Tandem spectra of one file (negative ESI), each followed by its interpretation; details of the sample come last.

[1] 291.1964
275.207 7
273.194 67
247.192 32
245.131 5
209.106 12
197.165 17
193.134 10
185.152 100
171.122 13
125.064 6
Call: Best ion formula, uncertain: C18H27O3-. Much of the strong signal is not assigned to this ion. tR 86.6 min. CE 35.

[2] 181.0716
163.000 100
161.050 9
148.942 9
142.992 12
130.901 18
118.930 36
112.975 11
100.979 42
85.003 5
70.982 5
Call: Best ion formula, uncertain: C6H13O6-. Much of the strong signal is not assigned to this ion. tR 86.9 min. CE 35.

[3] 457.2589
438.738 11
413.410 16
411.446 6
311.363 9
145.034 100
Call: Best ion formula, uncertain: C27H37O6-. Much of the strong signal is not assigned to this ion. tR 86.8 min. CE 35.

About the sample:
Listed for the study as a whole: Petroselinum crispum, blank sample
Acquired on: LTQ-FT (Thermo Fisher Scientific)
This injection: treatment: cultivation shelf grown, 15N labeled; organism: Petroselinum crispum; tissue: shoot; cultivar: Paramount
Dataset: LC-MS analysis of parsley
